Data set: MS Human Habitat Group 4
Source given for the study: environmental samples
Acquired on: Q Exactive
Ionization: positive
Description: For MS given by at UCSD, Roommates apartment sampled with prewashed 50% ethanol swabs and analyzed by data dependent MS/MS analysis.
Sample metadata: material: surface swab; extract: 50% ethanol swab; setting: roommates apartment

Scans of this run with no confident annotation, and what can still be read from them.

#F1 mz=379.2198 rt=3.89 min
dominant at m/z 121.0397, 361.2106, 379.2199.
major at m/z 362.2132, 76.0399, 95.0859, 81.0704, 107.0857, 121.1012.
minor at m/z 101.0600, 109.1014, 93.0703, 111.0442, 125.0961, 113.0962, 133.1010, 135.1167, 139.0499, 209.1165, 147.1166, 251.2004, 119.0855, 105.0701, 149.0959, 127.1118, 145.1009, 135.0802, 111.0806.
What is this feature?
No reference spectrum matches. Tentative formulas, best first: C16H27N8O3+ (94% of fragment height). Mass differences fit H2O to 361.2106. By mass alone: 147.1166 C11H15+, 145.1009 C11H13+, 139.0499 C6H7N2O2+, 135.1167 C10H15+, 127.1118 C8H15O+, 121.1012 C9H13+, 119.0855 C9H11+, 113.0962 C7H13O+, 111.0806 C7H11O+, 111.0442 C6H7O2+, 109.1014 C8H13+, 107.0857 C8H11+, 105.0701 C8H9+, 101.0600 C5H9O2+, 95.0859 C7H11+, 93.0703 C7H9+, 81.0704 C6H9+, 76.0399 C2H6NO2+.

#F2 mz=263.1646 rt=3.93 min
dominant at m/z 218.1572, 263.1638 [precursor].
major at m/z 245.1534 [C16H21O2+ (H2O lost)], 199.1479 [C15H19+ (CH2O2 + H2O lost)], 107.0858 [C8H11+ (C8H12O3 lost)], 93.0703 [C7H9+ (C9H14O3 lost)], 135.0804 [C9H11O+ (C7H12O2 lost)], 217.1584 [C15H21O+ (CH2O2 lost)], 119.0856 [C9H11+ (C7H12O3 lost)], 95.0859 [C7H11+ (C9H12O3 lost)], 121.1013 [C9H13+ (C7H10O3 lost)], 161.0959 [C11H13O+ (C5H10O2 lost)], 81.0704 [C6H9+ (C10H14O3 lost)], 149.0961 [C10H13O+ (C6H10O2 lost)], 79.0547 [C6H7+ (C10H16O3 lost)], 133.1012, 247.1688, 145.1009 [C11H13+ (C5H10O3 lost)], 109.1014 [C8H13+ (C8H10O3 lost)], 227.1436 [C16H19O+ (2 H2O lost)], 91.0556, 131.0855 [C10H11+ (C6H12O3 lost)].
minor at m/z 105.0701 [C8H9+ (C8H14O3 lost)], 99.0444 [C5H7O2+ (C11H16O lost)], 147.0822, 135.1167 [C10H15+ (C6H8O3 lost)], 121.0649 [C8H9O+ (C8H14O2 lost)], 117.0700 [C9H9+ (C7H14O3 lost)].
Identity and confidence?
Ion formula C16H23O3+; adduct and structure open.
Possible structures for C16H24O4 [M+H-H2O]+ (probability): CC1CCCC=CC2CC(O)CC2C(O)C=CC(=O)O1 (0.28); something else (0.72)

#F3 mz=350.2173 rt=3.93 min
dominant at m/z 315.1798 [C16H27O6+ (H2O + NH3 lost)], 145.0857 [C7H13O3+], 227.1273.
major at m/z 189.1119 [C9H17O4+ (C7H15NO3 lost)], 125.0961, 245.1379 [C12H21O5+ (C4H11NO2 lost)], 97.1015 [C7H13+], 316.1832.
minor at m/z 107.0857 [C8H11+], 83.0860 [C6H11+], 171.1017 [C9H15O3+ (C7H17NO4 lost)], 228.1307, 93.0702 [C7H9+], 146.0891, 99.0444 [C5H7O2+], 135.0802 [C9H11O+], 81.0703 [C6H9+], 95.0858 [C7H11+], 153.0908 [C9H13O2+ (C7H19NO5 lost)], 111.0806 [C7H11O+], 163.0752 [C10H11O2+ (C6H21NO5 lost)], 149.0959 [C10H13O+], 190.1150, 89.0601 [C4H9O2+], 109.1014 [C8H13+], 123.0803, 121.1012 [C9H13+], 126.0994.
What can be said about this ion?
Ion formula probably C16H32NO7+.

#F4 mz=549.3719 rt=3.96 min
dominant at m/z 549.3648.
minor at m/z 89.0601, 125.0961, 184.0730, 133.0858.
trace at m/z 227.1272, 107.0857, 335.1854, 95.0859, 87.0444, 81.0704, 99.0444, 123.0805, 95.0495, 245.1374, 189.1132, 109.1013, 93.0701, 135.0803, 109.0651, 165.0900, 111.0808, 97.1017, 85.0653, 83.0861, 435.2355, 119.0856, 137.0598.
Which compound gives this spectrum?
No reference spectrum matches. Formula: undetermined. By mass alone: 119.0856 C9H11+, 111.0808 C7H11O+, 109.1013 C8H13+, 109.0651 C7H9O+, 107.0857 C8H11+, 99.0444 C5H7O2+, 97.1017 C7H13+, 95.0859 C7H11+, 95.0495 C6H7O+, 93.0701 C7H9+, 89.0601 C4H9O2+, 87.0444 C4H7O2+, 85.0653 C5H9O+, 83.0861 C6H11+, 81.0704 C6H9+. Often a marker: 89.0601 (polyethylene glycol unit); isomers are possible.

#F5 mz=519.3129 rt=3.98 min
dominant at m/z 519.3134 [precursor].
major at m/z 447.2922 [C21H44NaO8+ (C3H4O2 lost)].
minor at m/z 448.2957, 227.1272 [C12H19O4+], 125.0961, 89.0601 [C4H9O2+], 373.1854 [C16H30NaO8+ (C8H18O2 lost)], 387.2005 [C17H32NaO8+ (C7H16O2 lost)], 213.1114, 133.0858, 189.1144.
trace at m/z 107.0857 [C8H11+], 185.0809 [C9H13O4+], 83.0860 [C6H11+], 111.0806 [C7H11O+], 111.0443 [C6H7O2+], 245.1416, 97.1015 [C7H13+], 87.0445 [C4H7O2+], 175.0985, 429.2834 [C21H42NaO7+ (C3H6O3 lost)], 81.0704 [C6H9+], 93.0703 [C7H9+], 101.0600 [C5H9O2+], 95.0860 [C7H11+], 121.1012 [C9H13+], 123.0806, 95.0496 [C6H7O+].
What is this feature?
Likely formula C24H48O10 ([M+Na]+, ion C24H48NaO10+). This ion alone may not settle the call.

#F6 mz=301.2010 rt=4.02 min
dominant at m/z 139.1116 [C9H15O+ (C7H14O4 lost)], 111.0443 [C6H7O2+ (C10H22O3 lost)], 301.2008 [precursor], 81.0704 [C6H9+], 95.0859 [C7H11+], 245.1743 [C13H25O4+ (C3H4O lost)], 101.0600 [C5H9O2+], 129.0546 [C6H9O3+ (C10H20O2 lost)], 163.1479 [C12H19+ (C4H10O5 lost)], 121.1012 [C9H13+ (C7H16O5 lost)], 137.0596 [C8H9O2+ (C8H20O3 lost)], 157.1222 [C9H17O2+ (C7H12O3 lost)], 147.0651 [C6H11O4+ (C10H18O lost)].
major at m/z 76.0399, 107.0858 [C8H11+ (C8H18O5 lost)], 83.0860 [C6H11+], 93.0703 [C7H9+], 97.1016 [C7H13+], 109.1014 [C8H13+ (C8H16O5 lost)], 97.0651 [C6H9O+], 181.1585 [C12H21O+ (C4H8O4 lost)], 111.0806 [C7H11O+ (C9H18O4 lost)], 173.1348, 125.0961, 135.1168 [C10H15+ (C6H14O5 lost)], 237.1844 [C15H25O2+ (CH2O2 + H2O lost)], 284.2217, 265.1798 [C16H25O3+ (2 H2O lost)].
Identity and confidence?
Likely formula C16H28O5 ([M+H]+, ion C16H29O5+).
Possible structures for C16H28O5 [M+H]+ (probability): 13-(oxiran-2-ylmethoxy)-13-oxotridecanoic acid, O=C(O)CCCCCCCCCCCC(=O)OCC1CO1 (0.13); 3-hydroxy-1,5-dioxacyclooctadecane-6,18-dione, O=C1CCCCCCCCCCCC(=O)OCC(O)CO1 (0.06); something else (0.81)

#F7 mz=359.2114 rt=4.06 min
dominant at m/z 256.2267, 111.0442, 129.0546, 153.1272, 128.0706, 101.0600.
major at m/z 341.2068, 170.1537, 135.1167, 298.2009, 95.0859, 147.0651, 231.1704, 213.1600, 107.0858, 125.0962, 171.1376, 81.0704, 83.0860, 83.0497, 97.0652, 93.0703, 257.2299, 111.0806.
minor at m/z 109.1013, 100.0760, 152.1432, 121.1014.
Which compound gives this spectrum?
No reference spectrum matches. Tentative formulas, best first: C16H31N4O3S+ (90% of fragment height). By mass alone: 152.1432 C10H18N+, 135.1167 C10H15+, 129.0546 C6H9O3+, 128.0706 C6H10NO2+, 121.1014 C9H13+, 111.0806 C7H11O+, 111.0442 C6H7O2+, 109.1013 C8H13+, 107.0858 C8H11+, 101.0600 C5H9O2+, 100.0760 C5H10NO+, 97.0652 C6H9O+, 95.0859 C7H11+, 93.0703 C7H9+, 83.0860 C6H11+, 83.0497 C5H7O+, 81.0704 C6H9+.

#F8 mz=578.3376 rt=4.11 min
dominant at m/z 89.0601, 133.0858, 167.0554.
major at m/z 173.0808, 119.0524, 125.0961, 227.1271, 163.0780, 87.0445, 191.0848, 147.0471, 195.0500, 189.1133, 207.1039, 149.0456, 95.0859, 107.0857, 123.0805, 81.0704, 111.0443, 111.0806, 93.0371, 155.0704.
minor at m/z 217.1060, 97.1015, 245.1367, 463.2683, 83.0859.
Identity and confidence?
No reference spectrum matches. Formula: undetermined. By mass alone: 155.0704 C8H11O3+, 111.0806 C7H11O+, 111.0443 C6H7O2+, 107.0857 C8H11+, 97.1015 C7H13+, 95.0859 C7H11+, 89.0601 C4H9O2+, 87.0445 C4H7O2+, 83.0859 C6H11+, 81.0704 C6H9+. Often a marker: 89.0601 (polyethylene glycol unit); isomers are possible.

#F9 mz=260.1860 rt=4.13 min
dominant at m/z 106.0501.
minor at m/z 88.0397, 95.0859 [C7H11+ (C6H15NO4 lost)], 81.0704 [C6H9+ (C7H17NO4 lost)], 155.1427 [C10H19O+ (C3H7NO3 lost)], 106.0865, 85.1016 [C6H13+ (C7H13NO4 lost)].
trace at m/z 107.0537, 133.1011, 109.1014, 88.0761, 159.1166, 119.0855, 145.1010, 105.0702, 201.1633, 93.0701, 147.1168, 107.0855, 83.0860, 260.1882 [precursor], 243.1766, 242.1750, 97.1014, 121.1012, 199.1690, 135.0803, 157.1010.
What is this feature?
Ion formula probably C13H26NO4+. The call may need more than this one scan.

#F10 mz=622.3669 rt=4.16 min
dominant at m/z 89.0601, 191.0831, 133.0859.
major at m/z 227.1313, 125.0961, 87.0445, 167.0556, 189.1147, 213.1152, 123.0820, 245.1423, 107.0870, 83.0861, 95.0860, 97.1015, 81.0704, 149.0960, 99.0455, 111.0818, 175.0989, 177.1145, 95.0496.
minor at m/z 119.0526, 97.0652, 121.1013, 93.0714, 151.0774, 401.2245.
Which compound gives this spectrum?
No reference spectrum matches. Formula: undetermined. By mass alone: 121.1013 C9H13+, 97.1015 C7H13+, 97.0652 C6H9O+, 95.0860 C7H11+, 95.0496 C6H7O+, 89.0601 C4H9O2+, 87.0445 C4H7O2+, 83.0861 C6H11+, 81.0704 C6H9+. Often a marker: 89.0601 (polyethylene glycol unit); isomers are possible.

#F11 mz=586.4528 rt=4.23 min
dominant at m/z 117.0912 [C6H13O2+].
major at m/z 175.1328 [C9H19O3+], 89.0601 [C4H9O2+], 227.1310 [C15H17NO+•], 233.1744 [C12H25O4+], 125.0961.
minor at m/z 133.0860, 115.0755 [C6H11O2+], 87.0445 [C4H7O2+], 447.3461, 189.1146 [C12H15NO+•], 107.0858 [C8H11+], 103.0757 [C5H11O2+], 97.1015 [C7H13+], 123.0805, 171.1377 [C10H19O2+], 99.0819, 81.0704 [C6H9+], 143.1086, 95.0860 [C7H11+], 215.1309, 245.1377 [C12H21O5+], 99.0455, 101.0601 [C5H9O2+], 109.1015 [C8H13+], 118.0945, 97.0651 [C6H9O+], 153.0908 [C9H13O2+].
What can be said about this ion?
Likely formula C29H60O10 ([M+NH4]+, ion C29H64NO10+). A better scan would help confirm this.

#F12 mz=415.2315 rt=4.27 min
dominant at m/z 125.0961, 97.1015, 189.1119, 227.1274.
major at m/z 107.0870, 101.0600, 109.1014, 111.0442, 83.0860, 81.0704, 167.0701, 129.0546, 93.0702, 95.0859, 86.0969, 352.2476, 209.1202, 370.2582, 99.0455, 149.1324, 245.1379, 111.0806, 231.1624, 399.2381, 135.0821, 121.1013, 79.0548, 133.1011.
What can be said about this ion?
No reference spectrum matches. Formula: undetermined. By mass alone: 149.1324 C11H17+, 129.0546 C6H9O3+, 121.1013 C9H13+, 111.0806 C7H11O+, 111.0442 C6H7O2+, 109.1014 C8H13+, 101.0600 C5H9O2+, 97.1015 C7H13+, 95.0859 C7H11+, 93.0702 C7H9+, 86.0969 C5H12N+, 83.0860 C6H11+, 81.0704 C6H9+, 79.0548 C6H7+. Often a marker: 86.0969 (leucine or isoleucine immonium); isomers are possible.

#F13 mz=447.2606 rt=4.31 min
dominant at m/z 429.2481 [C22H37O8+ (H2O lost)], 241.1430 [C13H21O4+], 227.1273 [C12H19O4+], 149.0596 [C9H9O2+], 125.0962, 139.1116 [C9H15O+], 203.1274 [C10H19O4+], 189.1118 [C9H17O4+], 97.1015 [C7H13+].
major at m/z 121.1012 [C9H13+], 411.2371 [C22H35O7+ (2 H2O lost)], 83.0861 [C6H11+], 245.1379 [C12H21O5+], 81.0704 [C6H9+], 149.0233 [C8H5O3+], 107.0858 [C8H11+], 259.1534 [C13H23O5+ (C9H16O4 lost)], 393.0859, 430.2516, 337.0233, 255.1631, 213.1117 [C11H17O4+], 93.0703 [C7H9+], 95.0859 [C7H11+], 135.1167 [C10H15+], 89.0601 [C4H9O2+], 123.0806, 175.0966 [C8H15O4+].
Annotation?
Ion formula probably C22H39O9+.

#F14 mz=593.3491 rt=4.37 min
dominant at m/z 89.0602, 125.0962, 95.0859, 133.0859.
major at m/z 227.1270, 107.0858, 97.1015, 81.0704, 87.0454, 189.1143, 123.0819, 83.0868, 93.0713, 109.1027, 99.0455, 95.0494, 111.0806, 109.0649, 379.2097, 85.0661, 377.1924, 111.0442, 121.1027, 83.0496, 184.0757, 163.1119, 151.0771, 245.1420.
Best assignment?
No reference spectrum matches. Formula: undetermined. By mass alone: 163.1119 C11H15O+, 111.0806 C7H11O+, 111.0442 C6H7O2+, 109.0649 C7H9O+, 107.0858 C8H11+, 97.1015 C7H13+, 95.0859 C7H11+, 95.0494 C6H7O+, 89.0602 C4H9O2+, 83.0496 C5H7O+, 81.0704 C6H9+. Often a marker: 89.0602 (polyethylene glycol unit); isomers are possible.

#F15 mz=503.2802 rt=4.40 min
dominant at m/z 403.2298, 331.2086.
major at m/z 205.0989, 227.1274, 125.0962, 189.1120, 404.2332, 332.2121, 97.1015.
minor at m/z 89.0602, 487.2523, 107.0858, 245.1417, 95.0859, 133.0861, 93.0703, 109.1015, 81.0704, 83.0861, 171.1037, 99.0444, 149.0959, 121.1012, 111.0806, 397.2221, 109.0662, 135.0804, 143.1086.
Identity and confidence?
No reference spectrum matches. Formula: undetermined. By mass alone: 135.0804 C9H11O+, 121.1012 C9H13+, 111.0806 C7H11O+, 109.1015 C8H13+, 107.0858 C8H11+, 99.0444 C5H7O2+, 97.1015 C7H13+, 95.0859 C7H11+, 93.0703 C7H9+, 89.0602 C4H9O2+, 83.0861 C6H11+, 81.0704 C6H9+.

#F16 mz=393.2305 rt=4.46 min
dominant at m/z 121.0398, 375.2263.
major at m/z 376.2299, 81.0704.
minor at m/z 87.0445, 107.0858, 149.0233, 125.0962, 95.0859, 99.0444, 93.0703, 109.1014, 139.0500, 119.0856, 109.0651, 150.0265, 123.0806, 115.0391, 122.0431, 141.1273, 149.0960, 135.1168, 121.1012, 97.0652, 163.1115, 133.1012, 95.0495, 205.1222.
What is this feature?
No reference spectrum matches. Formula: undetermined. By mass alone: 141.1273 C9H17O+, 139.0500 C6H7N2O2+, 135.1168 C10H15+, 121.1012 C9H13+, 119.0856 C9H11+, 115.0391 C5H7O3+, 109.1014 C8H13+, 109.0651 C7H9O+, 107.0858 C8H11+, 99.0444 C5H7O2+, 97.0652 C6H9O+, 95.0859 C7H11+, 95.0495 C6H7O+, 93.0703 C7H9+, 87.0445 C4H7O2+, 81.0704 C6H9+.

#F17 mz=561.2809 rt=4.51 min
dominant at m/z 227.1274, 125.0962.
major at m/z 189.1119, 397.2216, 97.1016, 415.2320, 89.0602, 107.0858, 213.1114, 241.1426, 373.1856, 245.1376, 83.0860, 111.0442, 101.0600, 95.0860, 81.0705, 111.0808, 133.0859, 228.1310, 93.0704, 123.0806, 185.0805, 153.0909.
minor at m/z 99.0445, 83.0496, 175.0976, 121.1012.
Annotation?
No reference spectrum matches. Formula: undetermined. By mass alone: 121.1012 C9H13+, 111.0808 C7H11O+, 111.0442 C6H7O2+, 107.0858 C8H11+, 101.0600 C5H9O2+, 99.0445 C5H7O2+, 97.1016 C7H13+, 95.0860 C7H11+, 93.0704 C7H9+, 89.0602 C4H9O2+, 83.0860 C6H11+, 83.0496 C5H7O+, 81.0705 C6H9+. Often a marker: 89.0602 (polyethylene glycol unit); isomers are possible.

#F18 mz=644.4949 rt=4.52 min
dominant at m/z 117.0912 [C6H13O2+], 227.1274 [C12H19O4+].
major at m/z 175.1328 [C9H19O3+], 125.0962, 189.1121 [C9H17O4+], 89.0602 [C4H9O2+], 97.1015 [C7H13+], 107.0858 [C8H11+], 133.0859, 233.1783 [C15H23NO+•], 83.0860 [C6H11+], 447.3465, 149.0960 [C10H13O+].
minor at m/z 213.1153 [C14H15NO+•], 111.0819, 175.0989 [C11H13NO+•], 115.0755 [C6H11O2+], 103.0757 [C5H11O2+], 81.0712, 87.0446 [C4H7O2+], 95.0859 [C7H11+], 245.1422 [C15H19NO2+•], 135.0804 [C9H11O+], 93.0713, 214.1440 [C11H20NO3+], 99.0444 [C5H7O2+], 177.0908 [C11H13O2+], 251.1271 [C14H19O4+].
Annotation?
Likely formula C32H66O11 ([M+NH4]+, ion C32H70NO11+). A better scan would help confirm this.

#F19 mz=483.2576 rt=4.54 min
dominant at m/z 483.2582 [precursor].
major at m/z 101.0600 [C5H9O2+].
minor at m/z 89.0602 [C4H9O2+], 467.2286, 133.0859, 121.0397, 95.0859 [C7H11+], 125.0962, 99.0444 [C5H7O2+], 81.0704 [C6H9+], 109.1014 [C8H13+], 107.0858 [C8H11+].
trace at m/z 87.0445 [C4H7O2+], 93.0703 [C7H9+], 97.1016 [C7H13+], 123.0805, 97.0652 [C6H9O+], 121.1013 [C9H13+], 83.0860 [C6H11+], 111.0807 [C7H11O+], 133.1026, 119.0857 [C9H11+], 135.0804 [C9H11O+], 102.0645, 117.0913 [C6H13O2+], 151.1116 [C10H15O+], 149.0961 [C10H13O+], 95.0496 [C6H7O+].
Best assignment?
Likely formula C23H40O9 ([M+Na]+, ion C23H40NaO9+). This ion alone may not settle the call.
